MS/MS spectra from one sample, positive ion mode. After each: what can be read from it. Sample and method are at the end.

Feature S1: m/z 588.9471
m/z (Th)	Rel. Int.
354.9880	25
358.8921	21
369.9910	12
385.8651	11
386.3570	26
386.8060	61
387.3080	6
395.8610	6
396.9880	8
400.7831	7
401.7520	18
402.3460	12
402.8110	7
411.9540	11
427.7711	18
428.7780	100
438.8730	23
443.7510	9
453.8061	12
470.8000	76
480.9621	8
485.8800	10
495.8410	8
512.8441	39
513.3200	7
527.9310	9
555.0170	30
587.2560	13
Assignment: Likely inorganic or metal-containing ion. Elutes at 40.4 min.

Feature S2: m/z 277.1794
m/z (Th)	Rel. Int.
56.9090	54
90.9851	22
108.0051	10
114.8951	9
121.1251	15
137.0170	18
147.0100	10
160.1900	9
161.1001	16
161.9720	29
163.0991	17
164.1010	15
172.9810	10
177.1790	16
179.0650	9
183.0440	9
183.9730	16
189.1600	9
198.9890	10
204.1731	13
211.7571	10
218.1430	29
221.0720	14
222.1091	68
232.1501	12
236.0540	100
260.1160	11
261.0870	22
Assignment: Ion formula probably C17H25O3+. This ion alone may not settle the call. Some main peaks are unassigned, so the spectrum may be mixed. Elutes at 40.4 min.

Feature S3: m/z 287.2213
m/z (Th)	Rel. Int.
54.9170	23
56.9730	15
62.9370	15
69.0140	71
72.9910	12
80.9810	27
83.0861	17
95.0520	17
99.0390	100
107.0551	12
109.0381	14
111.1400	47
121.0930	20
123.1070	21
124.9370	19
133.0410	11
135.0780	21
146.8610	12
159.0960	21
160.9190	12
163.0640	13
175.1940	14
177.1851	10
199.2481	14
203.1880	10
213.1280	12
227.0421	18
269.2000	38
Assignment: Ion formula probably C16H31O4+. Some main peaks are unassigned, so the spectrum may be mixed. Elutes at 40.4 min.

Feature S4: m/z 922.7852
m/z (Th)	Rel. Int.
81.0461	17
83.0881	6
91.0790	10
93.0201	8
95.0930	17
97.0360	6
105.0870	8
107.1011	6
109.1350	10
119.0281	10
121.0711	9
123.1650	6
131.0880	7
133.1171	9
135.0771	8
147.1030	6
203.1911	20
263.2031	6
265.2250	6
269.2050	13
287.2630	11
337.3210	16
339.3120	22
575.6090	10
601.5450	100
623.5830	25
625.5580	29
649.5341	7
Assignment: Ion formula probably C59H104NO6+. Elutes at 40.4 min.

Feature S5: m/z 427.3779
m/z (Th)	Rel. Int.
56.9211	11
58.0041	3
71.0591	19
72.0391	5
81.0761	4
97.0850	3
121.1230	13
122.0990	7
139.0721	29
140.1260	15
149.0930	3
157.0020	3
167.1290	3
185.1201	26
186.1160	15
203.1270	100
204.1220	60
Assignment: Ion C26H51O4+, likely [M+H]+ of C26H50O4; structure open. Some main peaks are unassigned, so the spectrum may be mixed. Elutes at 40.4 min.

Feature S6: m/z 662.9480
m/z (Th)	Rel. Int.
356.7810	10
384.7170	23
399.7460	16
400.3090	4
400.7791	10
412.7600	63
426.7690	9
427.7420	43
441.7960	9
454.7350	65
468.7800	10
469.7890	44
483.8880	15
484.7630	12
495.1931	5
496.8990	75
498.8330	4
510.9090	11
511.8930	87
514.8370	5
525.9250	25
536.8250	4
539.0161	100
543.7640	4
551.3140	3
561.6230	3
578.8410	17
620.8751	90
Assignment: Likely inorganic or metal-containing ion. Elutes at 40.4 min.

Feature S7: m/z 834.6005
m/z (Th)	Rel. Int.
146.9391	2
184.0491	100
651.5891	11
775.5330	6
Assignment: Ion formula probably C48H85NO8P+. This scan alone may not settle the call. Elutes at 40.4 min.
Assigned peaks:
- 651.5891 C41H79O5+

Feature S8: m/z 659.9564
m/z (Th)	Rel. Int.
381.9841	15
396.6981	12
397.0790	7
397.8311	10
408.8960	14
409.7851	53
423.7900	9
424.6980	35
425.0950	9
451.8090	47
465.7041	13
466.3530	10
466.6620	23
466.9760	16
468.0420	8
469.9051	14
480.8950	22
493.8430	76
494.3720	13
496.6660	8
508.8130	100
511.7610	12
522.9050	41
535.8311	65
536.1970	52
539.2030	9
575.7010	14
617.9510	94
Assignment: Likely inorganic or metal-containing ion. Elutes at 40.4 min.

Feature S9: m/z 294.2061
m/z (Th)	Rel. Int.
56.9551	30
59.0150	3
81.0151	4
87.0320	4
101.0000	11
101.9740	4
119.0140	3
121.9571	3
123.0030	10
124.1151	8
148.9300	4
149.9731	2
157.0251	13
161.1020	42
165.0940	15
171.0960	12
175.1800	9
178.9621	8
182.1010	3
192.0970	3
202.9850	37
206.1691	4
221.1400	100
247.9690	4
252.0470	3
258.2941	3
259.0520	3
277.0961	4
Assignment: Ion formula probably C17H28NO3+. Some main peaks are unassigned, so the spectrum may be mixed. Elutes at 40.4 min.

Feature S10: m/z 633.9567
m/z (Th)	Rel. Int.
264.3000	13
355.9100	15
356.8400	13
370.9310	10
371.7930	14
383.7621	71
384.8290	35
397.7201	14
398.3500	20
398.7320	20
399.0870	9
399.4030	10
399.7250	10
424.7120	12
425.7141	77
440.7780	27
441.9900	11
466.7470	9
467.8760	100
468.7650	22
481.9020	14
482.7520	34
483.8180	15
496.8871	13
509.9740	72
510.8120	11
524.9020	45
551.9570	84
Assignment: Likely inorganic or metal-containing ion. Elutes at 40.4 min.

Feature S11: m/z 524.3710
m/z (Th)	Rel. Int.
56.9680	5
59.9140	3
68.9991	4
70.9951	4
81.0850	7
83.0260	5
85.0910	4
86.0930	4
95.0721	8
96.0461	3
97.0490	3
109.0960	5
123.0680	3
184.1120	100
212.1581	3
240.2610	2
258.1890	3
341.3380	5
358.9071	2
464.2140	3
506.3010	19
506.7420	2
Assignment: Ion formula probably C26H55NO7P+. Elutes at 40.4 min.
Assigned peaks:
- 184.1120 C13H14N+

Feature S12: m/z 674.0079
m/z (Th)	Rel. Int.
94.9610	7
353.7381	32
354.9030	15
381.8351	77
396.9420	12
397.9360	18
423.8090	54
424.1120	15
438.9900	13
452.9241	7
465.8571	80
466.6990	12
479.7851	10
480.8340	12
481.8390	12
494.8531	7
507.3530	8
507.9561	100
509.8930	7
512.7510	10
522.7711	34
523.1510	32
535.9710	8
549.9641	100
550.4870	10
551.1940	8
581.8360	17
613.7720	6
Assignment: Likely inorganic or metal-containing ion. Elutes at 40.4 min.

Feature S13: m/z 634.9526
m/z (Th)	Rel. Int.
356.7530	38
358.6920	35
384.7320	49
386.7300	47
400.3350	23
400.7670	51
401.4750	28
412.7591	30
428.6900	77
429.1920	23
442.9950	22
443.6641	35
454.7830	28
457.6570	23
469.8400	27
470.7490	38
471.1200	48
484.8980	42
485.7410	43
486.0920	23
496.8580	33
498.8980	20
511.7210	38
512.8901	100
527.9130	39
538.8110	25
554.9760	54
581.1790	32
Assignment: Likely inorganic or metal-containing ion. Elutes at 40.4 min.

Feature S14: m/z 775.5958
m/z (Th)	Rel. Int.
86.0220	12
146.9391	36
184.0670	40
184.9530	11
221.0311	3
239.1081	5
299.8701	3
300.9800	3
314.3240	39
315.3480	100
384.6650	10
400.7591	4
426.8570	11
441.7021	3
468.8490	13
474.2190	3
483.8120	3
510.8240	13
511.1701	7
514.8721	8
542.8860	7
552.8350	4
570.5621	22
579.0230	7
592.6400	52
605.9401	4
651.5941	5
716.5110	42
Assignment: Ion formula probably C42H84N2O8P+. Some main peaks are unassigned, so the spectrum may be mixed. Elutes at 40.5 min.

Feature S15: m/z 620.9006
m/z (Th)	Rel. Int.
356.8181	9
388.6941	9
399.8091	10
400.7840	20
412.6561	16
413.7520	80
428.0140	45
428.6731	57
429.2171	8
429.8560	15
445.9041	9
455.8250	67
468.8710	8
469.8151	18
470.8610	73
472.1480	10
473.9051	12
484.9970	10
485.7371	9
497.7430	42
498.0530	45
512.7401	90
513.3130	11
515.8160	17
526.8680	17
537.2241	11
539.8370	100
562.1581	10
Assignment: Likely inorganic or metal-containing ion. Elutes at 40.5 min.

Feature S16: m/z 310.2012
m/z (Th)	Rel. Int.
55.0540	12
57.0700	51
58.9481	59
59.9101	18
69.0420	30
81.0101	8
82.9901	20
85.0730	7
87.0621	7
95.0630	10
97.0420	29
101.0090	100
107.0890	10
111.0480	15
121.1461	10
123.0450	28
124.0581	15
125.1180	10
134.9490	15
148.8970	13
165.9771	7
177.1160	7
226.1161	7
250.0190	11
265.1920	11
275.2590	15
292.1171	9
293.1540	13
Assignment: Ion formula probably C17H28NO4+. Some main peaks are unassigned, so the spectrum may be mixed. Elutes at 40.5 min.

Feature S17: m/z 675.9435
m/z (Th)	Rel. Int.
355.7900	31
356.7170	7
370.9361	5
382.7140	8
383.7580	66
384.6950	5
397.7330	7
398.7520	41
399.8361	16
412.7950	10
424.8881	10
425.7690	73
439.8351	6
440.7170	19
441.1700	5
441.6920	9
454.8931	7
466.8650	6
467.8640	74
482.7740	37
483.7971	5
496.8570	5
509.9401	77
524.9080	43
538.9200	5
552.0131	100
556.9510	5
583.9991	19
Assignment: Likely inorganic or metal-containing ion. Elutes at 40.5 min.

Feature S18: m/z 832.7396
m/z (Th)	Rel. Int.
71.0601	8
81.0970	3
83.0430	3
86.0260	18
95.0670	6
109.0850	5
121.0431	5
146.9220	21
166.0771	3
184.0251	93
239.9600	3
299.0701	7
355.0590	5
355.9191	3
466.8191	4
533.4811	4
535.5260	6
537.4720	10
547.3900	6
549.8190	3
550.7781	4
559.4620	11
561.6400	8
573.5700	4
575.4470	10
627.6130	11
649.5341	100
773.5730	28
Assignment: Ion formula probably C52H98NO6+. Elutes at 40.5 min.

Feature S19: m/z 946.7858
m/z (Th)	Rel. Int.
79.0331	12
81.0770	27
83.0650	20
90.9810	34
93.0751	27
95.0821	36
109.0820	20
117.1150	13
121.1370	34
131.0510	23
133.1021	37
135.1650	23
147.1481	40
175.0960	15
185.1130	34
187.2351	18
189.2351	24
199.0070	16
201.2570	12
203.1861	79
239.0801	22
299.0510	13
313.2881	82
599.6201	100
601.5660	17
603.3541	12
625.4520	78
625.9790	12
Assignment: Ion formula probably C61H104NO6+. Elutes at 40.5 min.

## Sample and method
Sample origin: Homo sapiens
Instrument: Orbitrap Eclipse
Study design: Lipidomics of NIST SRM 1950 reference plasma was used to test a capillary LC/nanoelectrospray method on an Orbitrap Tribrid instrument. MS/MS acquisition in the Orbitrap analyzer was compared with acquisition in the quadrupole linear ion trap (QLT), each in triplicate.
Method: MS/MS in quadrupole linear ion trap
Material: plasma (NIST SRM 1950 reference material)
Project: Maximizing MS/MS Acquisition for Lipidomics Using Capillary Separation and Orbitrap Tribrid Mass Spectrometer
